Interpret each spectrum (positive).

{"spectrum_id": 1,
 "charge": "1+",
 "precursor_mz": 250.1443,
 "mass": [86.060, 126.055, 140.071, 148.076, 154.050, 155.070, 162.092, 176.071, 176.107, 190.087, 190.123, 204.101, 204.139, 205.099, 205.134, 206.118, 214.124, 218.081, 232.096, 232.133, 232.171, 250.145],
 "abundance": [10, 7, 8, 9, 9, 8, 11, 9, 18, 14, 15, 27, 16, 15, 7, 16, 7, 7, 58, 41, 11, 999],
 "assignment": ["C4H8NO+", "C6H8NO2+", "C7H10NO2+", "C9H10NO+", "C7H8NO3+ (loss of C7H12)", "C8H11O3+ (loss of C6H9N)", "C10H12NO+ (loss of C4H8O2)", "C10H10NO2+ (loss of C4H10O)", "C11H14NO+ (loss of C3H6O2)", "C11H12NO2+ (loss of C3H8O)", "C12H16NO+ (loss of C2H4O2)", "C12H14NO2+ (loss of C2H6O)", "C13H18NO+ (loss of CH2O2)", "", "", "C12H16NO2+ (loss of C2H4O)", "C14H16NO+ (loss of 2 H2O)", "", "", "C14H18NO2+ (loss of H2O)", "", "C14H20NO3+ precursor"]}
Ion formula C14H20NO3+; adduct and structure open. (p = 1.00). RT = 2.1 min

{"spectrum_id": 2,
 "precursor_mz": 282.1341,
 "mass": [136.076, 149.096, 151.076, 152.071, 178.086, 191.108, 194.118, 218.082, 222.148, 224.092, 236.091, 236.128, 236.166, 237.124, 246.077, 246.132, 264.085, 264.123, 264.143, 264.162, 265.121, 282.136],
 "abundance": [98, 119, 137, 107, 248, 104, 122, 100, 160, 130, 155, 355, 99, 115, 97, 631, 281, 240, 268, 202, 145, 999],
 "assignment": ["C8H10NO+", "C10H13O+", "C9H11O2+", "C8H10NO2+", "C10H12NO2+", "C12H15O2+ (loss of C2H5NO3)", "C11H16NO2+ (loss of C3H4O3)", "C12H12NO3+ (loss of C2H8O2)", "", "C11H14NO4+ (loss of C3H6O)", "C12H14NO4+ (loss of C2H6O)", "C13H18NO3+ (loss of CH2O2)", "", "", "", "", "", "C14H18NO4+ (loss of H2O)", "", "", "", "C14H20NO5+ precursor"]}
C14H20NO5+; most likely C14H19NO5 as [M+H]+. No structure assigned. (p = 0.92). RT = 2.2 min

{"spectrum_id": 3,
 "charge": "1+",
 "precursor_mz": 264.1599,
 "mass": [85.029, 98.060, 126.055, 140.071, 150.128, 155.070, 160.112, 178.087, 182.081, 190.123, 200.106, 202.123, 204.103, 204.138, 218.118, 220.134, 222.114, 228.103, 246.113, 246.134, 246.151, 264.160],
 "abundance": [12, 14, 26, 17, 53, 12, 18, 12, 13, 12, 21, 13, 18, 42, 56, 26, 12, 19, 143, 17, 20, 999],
 "assignment": ["C4H5O2+", "C5H8NO+", "C6H8NO2+", "C7H10NO2+", "C10H16N+", "C8H11O3+", "C11H14N+", "C10H12NO2+ (loss of C5H10O)", "C9H12NO3+ (loss of C6H10)", "C12H16NO+ (loss of C3H6O2)", "C13H14NO+ (loss of C2H8O2)", "C13H16NO+ (loss of C2H6O2)", "C12H14NO2+ (loss of C3H8O)", "C13H18NO+ (loss of C2H4O2)", "C13H16NO2+ (loss of C2H6O)", "C13H18NO2+ (loss of C2H4O)", "", "", "", "", "", "C15H22NO3+ precursor"]}
Ion formula probably C15H22NO3+. (p = 0.87). RT = 2.2 min

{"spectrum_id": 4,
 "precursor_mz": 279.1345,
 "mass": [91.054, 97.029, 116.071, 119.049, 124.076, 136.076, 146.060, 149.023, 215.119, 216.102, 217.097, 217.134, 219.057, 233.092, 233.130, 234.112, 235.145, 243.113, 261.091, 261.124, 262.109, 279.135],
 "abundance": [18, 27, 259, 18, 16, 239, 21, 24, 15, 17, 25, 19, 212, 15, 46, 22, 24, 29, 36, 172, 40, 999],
 "assignment": ["C7H7+", "C5H5O2+", "C5H10NO2+", "C8H7O+", "C7H10NO+", "C8H10NO+", "C9H8NO+", "C8H5O3+", "", "C13H14NO2+ (loss of CH5NO2)", "C12H13N2O2+ (loss of C2H6O2)", "C13H17N2O+ (loss of CH2O3)", "", "C12H13N2O3+ (loss of C2H6O)", "", "C13H16NO3+ (loss of CH3NO)", "C13H19N2O2+ (loss of CO2)", "C14H15N2O2+ (loss of 2 H2O)", "", "C14H17N2O3+ (loss of H2O)", "C14H16NO4+ (loss of NH3)", "C14H19N2O4+ precursor"]}
[M+H]+ of C14H18N2O4; a weak lead is tyrosyl-proline, NC(Cc1ccc(O)cc1)C(=O)N1CCCC1C(=O)O or something close to it. (p = 0.58). RT = 2.2 min.
Chance of each structure for C14H18N2O4 [M+H]+: tyrosyl-proline, NC(Cc1ccc(O)cc1)C(=O)N1CCCC1C(=O)O (31%); not listed (69%)

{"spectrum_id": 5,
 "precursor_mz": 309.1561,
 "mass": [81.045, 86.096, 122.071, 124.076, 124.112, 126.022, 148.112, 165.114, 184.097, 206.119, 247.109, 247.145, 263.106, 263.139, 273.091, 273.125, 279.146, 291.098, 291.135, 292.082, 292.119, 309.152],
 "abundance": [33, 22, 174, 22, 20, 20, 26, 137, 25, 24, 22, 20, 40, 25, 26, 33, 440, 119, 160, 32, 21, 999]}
Neutral losses: CH2O to 279.146. Fragments with one fitting formula: 165.114 C8H13N4+, 148.112 C10H14N+, 122.071 C6H8N3+, 86.096 C5H12N+, 81.045 C4H5N2+. RT = 2.2 min

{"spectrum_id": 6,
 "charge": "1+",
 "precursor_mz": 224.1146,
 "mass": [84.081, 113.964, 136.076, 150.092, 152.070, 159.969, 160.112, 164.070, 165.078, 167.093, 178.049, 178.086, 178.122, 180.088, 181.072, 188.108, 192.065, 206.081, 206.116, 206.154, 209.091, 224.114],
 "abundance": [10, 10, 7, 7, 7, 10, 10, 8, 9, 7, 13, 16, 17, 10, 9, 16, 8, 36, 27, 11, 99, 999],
 "assignment": ["C5H10N+", "", "", "", "", "", "", "", "C7H9N4O+ (loss of C2H5NO)", "C7H11N4O+ (loss of C2H3NO)", "C7H6N4O2+•", "C8H10N4O+•", "", "C7H10N5O+ (loss of C2H4O)", "C7H9N4O2+ (loss of C2H5N)", "", "", "C9H10N4O2+•", "", "", "C8H11N5O2+•", "C9H14N5O2+ precursor"]}
Ion formula probably C9H14N5O2+. This spectrum alone may not be enough to confirm it. (p = 0.66). RT = 2.3 min

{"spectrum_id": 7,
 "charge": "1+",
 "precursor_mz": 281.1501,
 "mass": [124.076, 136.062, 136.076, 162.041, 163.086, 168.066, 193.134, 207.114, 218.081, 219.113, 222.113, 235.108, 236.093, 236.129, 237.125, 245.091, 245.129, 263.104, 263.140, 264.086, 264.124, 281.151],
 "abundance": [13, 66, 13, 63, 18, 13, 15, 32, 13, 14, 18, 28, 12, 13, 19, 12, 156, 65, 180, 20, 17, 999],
 "assignment": ["C7H10NO+", "", "C8H10NO+", "", "C9H11N2O+", "C8H10NO3+", "C11H17N2O+ (loss of C3H4O3)", "", "C12H12NO3+ (loss of C2H9NO)", "C12H15N2O2+ (loss of C2H6O2)", "C12H16NO3+ (loss of C2H5NO)", "C12H15N2O3+ (loss of C2H6O)", "C12H14NO4+ (loss of C2H7N)", "C13H18NO3+ (loss of CH3NO)", "", "", "C14H17N2O2+ (loss of 2 H2O)", "", "C14H19N2O3+ (loss of H2O)", "", "", "C14H21N2O4+ precursor"]}
Ion formula probably C14H21N2O4+. (p = 0.57). RT = 2.3 min

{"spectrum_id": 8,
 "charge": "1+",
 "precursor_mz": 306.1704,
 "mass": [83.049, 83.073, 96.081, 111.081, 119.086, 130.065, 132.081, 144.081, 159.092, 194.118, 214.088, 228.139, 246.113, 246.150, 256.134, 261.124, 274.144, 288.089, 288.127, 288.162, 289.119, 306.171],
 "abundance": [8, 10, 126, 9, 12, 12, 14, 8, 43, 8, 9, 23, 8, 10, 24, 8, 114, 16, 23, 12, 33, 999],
 "assignment": ["C5H7O+", "", "C6H10N+", "C7H11O+", "C9H11+", "C9H8N+", "C9H10N+", "C10H10N+", "", "C11H16NO2+", "", "C15H18NO+ (loss of C2H6O3)", "C14H16NO3+ (loss of C3H8O)", "", "C16H18NO2+ (loss of CH6O2)", "", "C16H20NO3+ (loss of CH4O)", "", "", "", "", "C17H24NO4+ precursor"]}
C17H24NO4+; most likely C17H23NO4 as [M+H]+. No structure assigned. (p = 0.84). RT = 2.3 min.
Chance of each structure for C17H23NO4 [M+H]+: COC1CC=C2CCN3CCCC4(O)COC(=O)C=C4C23C1 (13%); not listed (87%)

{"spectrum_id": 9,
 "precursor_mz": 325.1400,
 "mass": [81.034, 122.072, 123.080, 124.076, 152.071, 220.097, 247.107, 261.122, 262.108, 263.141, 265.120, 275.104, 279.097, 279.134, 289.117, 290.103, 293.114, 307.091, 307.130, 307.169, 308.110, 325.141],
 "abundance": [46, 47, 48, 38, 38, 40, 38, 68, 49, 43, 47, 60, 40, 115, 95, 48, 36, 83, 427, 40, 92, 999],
 "assignment": ["C5H5O+", "", "C8H11O+", "C7H10NO+", "C8H10NO2+", "C12H14NO3+", "C13H15N2O3+ (loss of C2H6O3)", "", "C14H16NO4+ (loss of CH5NO2)", "", "", "", "", "C14H19N2O4+ (loss of CH2O2)", "", "C15H16NO5+ (loss of H2O + NH3)", "C14H17N2O5+ (loss of CH4O)", "", "C15H19N2O5+ (loss of H2O)", "", "", "C15H21N2O6+ precursor"]}
C15H21N2O6+; most likely C15H20N2O6 as [M+H]+. No structure assigned. (p = 0.75). RT = 2.3 min

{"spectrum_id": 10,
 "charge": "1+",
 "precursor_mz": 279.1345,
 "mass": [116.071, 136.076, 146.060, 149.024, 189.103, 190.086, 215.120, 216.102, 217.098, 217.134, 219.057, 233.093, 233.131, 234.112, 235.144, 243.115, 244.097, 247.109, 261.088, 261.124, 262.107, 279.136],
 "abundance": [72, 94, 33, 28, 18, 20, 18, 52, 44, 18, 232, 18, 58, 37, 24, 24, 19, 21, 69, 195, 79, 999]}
Neutral losses: NH3 to 262.107, H2O to 261.124, CO2 to 235.144, CH3NO to 234.112. Fragments with one fitting formula: 136.076 C8H10NO+, 116.071 C5H10NO2+. Commonly read as 136.076 (tyrosine immonium), though other structures fit. RT = 2.3 min

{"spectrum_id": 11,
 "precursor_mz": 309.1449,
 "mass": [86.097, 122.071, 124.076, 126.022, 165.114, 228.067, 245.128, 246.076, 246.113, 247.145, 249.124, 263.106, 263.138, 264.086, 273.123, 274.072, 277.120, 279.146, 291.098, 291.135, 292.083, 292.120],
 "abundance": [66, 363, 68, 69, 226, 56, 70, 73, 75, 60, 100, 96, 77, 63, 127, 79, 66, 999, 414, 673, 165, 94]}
Neutral losses: H2O to 291.135, 2 H2O to 273.123. Fragments with one fitting formula: 165.114 C8H13N4+, 124.076 C7H10NO+, 122.071 C6H8N3+, 86.097 C5H12N+. RT = 2.3 min

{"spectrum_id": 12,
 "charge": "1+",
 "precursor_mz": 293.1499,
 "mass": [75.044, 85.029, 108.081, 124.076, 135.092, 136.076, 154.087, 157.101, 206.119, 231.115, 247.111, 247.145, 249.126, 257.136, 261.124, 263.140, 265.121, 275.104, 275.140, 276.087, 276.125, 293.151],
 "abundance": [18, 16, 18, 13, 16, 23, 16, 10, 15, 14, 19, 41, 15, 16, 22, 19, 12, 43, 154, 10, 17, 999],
 "assignment": ["C3H7O2+", "C4H5O2+", "C7H10N+", "C7H10NO+", "C8H11N2+", "C8H10NO+", "C8H12NO2+", "C12H13+", "", "", "", "C14H19N2O2+ (loss of CH2O2)", "", "", "C14H17N2O3+ (loss of CH4O)", "C14H19N2O3+ (loss of CH2O)", "", "", "C15H19N2O3+ (loss of H2O)", "", "", "C15H21N2O4+ precursor"]}
C15H21N2O4+; most likely C15H20N2O4 as [M+H]+. No structure assigned. A better scan would help confirm this. (p = 0.78). RT = 2.4 min.
Chance of each structure for C15H20N2O4 [M+H]+: Epiderstatin, CC1CC(C)C(O)=NC1=CC(=O)CC1CC(=O)N=C(O)C1 (33%); CC1(C)CC(=O)C(C(=N)CC2CC(=O)NC(=O)C2)=C(O)C1 (10%); Bripiodionen, CC(C)C1OC(=C2C(=O)C(CC(N)=O)N=C2O)C=CC1C (8%); CC1=C(N2CC(O)C3(CC4CCC(C3)N4)C2=O)COC1=O (5%); not listed (44%)

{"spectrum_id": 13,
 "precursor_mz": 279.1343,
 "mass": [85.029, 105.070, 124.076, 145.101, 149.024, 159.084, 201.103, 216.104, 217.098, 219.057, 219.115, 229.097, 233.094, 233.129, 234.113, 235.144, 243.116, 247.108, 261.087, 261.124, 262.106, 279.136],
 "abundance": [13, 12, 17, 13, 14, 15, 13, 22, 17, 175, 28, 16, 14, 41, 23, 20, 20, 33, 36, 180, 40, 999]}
Ion formula C14H19N2O4+; adduct and structure open. A better scan would help confirm this. RT = 2.4 min

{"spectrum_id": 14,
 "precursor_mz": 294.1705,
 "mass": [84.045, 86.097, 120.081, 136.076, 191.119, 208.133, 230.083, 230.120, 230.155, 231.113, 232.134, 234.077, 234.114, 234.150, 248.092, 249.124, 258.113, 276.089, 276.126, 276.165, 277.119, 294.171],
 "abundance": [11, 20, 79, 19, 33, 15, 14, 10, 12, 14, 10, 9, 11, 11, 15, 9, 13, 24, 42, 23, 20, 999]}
Ion formula probably C16H24NO4+. RT = 2.5 min

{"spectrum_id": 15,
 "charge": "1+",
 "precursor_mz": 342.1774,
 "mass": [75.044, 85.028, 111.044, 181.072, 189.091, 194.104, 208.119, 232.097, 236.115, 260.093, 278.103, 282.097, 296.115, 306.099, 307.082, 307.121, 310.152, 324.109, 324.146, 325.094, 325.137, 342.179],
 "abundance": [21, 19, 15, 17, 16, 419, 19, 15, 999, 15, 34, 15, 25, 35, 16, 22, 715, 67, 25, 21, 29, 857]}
Neutral losses: CH4O to 310.152. RT = 2.5 min

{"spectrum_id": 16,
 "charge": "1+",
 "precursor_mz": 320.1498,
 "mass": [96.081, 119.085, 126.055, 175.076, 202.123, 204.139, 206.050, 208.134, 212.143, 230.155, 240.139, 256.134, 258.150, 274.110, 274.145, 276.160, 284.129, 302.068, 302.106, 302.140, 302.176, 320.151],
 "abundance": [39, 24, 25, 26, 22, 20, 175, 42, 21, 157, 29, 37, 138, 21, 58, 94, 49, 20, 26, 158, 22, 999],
 "assignment": ["C6H10N+", "C9H11+", "C6H8NO2+", "C11H11O2+", "C13H16NO+", "C13H18NO+", "", "C12H18NO2+", "C15H18N+", "C15H20NO+ (loss of C2H2O4)", "C16H18NO+ (loss of CH4O4)", "C16H18NO2+ (loss of CH2O2 + H2O)", "C16H20NO2+ (loss of CH2O3)", "", "C16H20NO3+ (loss of CH2O2)", "C16H22NO3+ (loss of CO2)", "C17H18NO3+ (loss of 2 H2O)", "", "", "", "", "C17H22NO5+ precursor"]}
C17H22NO5+; most likely C17H21NO5 as [M+H]+. No structure assigned. (p = 0.84). RT = 2.5 min

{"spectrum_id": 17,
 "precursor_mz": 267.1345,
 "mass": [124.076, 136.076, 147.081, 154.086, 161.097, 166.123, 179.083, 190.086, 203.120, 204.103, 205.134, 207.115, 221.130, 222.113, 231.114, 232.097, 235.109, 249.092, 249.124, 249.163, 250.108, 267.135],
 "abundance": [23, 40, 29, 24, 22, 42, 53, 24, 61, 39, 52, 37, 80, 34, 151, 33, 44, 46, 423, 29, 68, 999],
 "assignment": ["C7H10NO+", "C8H10NO+", "C10H11O+", "C8H12NO2+", "C11H13O+", "C10H16NO+", "C9H11N2O2+ (loss of C4H8O2)", "C11H12NO2+ (loss of C2H7NO2)", "", "C12H14NO2+ (loss of CH5NO2)", "C12H17N2O+ (loss of CH2O3)", "", "", "C12H16NO3+ (loss of CH3NO)", "", "C13H14NO3+ (loss of H2O + NH3)", "C12H15N2O3+ (loss of CH4O)", "", "C13H17N2O3+ (loss of H2O)", "", "C13H16NO4+ (loss of NH3)", "C13H19N2O4+ precursor"]}
C13H19N2O4+; most likely C13H18N2O4 as [M+H]+. No structure assigned. (p = 0.75). RT = 2.5 min

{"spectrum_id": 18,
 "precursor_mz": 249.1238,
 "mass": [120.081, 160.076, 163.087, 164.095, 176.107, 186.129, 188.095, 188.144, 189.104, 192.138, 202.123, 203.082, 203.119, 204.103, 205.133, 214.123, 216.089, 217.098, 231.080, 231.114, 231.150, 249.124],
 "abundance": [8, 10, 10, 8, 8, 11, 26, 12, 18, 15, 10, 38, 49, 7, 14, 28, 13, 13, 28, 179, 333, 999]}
Ion formula C13H17N2O3+; adduct and structure open. RT = 2.6 min

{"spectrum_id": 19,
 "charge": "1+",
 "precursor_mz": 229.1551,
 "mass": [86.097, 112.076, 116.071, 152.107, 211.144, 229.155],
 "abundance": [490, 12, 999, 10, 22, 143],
 "assignment": ["C5H12N+", "", "C5H10NO2+", "", "", "C11H21N2O3+ precursor"]}
Likely H-Ile-Pro-OH, CCC(C)C(N)C(=O)N1CCCC1C(=O)O or a close isomer (C11H20N2O3, [M+H]+). Likely class: Carboxylic acids and derivatives. (p = 0.72). RT = 2.6 min.
Chance of each structure for C11H20N2O3 [M+H]+: H-Ile-Pro-OH, CCC(C)C(N)C(=O)N1CCCC1C(=O)O (42%); Leucylproline, CC(C)CC(N)C(=O)N1CCCC1C(=O)O (16%); not listed (42%)

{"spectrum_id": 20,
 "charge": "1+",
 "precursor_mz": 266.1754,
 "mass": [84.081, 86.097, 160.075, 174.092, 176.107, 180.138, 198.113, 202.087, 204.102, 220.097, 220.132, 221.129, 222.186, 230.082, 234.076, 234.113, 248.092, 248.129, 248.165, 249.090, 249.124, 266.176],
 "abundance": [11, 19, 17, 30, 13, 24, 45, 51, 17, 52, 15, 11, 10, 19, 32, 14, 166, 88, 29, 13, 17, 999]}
Ion formula C15H24NO3+; adduct and structure open. RT = 2.6 min

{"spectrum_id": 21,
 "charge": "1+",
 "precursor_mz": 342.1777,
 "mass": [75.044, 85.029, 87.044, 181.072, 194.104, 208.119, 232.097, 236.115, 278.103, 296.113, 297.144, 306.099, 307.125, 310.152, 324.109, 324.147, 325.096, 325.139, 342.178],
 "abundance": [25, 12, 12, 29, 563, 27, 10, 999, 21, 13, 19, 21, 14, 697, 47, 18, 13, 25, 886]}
Neutral losses: CH4O to 310.152. RT = 2.6 min

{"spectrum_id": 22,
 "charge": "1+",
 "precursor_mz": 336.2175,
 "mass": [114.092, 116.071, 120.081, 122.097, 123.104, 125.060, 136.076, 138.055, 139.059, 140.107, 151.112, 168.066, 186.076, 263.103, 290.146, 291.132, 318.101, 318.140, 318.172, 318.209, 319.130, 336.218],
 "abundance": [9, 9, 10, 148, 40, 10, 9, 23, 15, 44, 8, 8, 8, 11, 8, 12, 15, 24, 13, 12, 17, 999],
 "assignment": ["C6H12NO+", "C5H10NO2+", "C8H10N+", "C8H12N+", "", "C7H9O2+", "C8H10NO+", "C7H8NO2+", "", "C8H14NO+", "C10H15O+", "C8H10NO3+", "C8H12NO4+", "", "", "", "", "", "", "", "", "C19H30NO4+ precursor"]}
C19H30NO4+; most likely C19H29NO4 as [M+H]+. No structure assigned. (p = 0.80). RT = 2.6 min

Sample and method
Source given for the study: environmental samples
Acquired on: Q Exactive
Sample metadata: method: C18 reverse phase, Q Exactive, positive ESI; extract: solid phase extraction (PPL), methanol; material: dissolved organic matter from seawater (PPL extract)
Data set: Lab ETNP 2017 and 2018
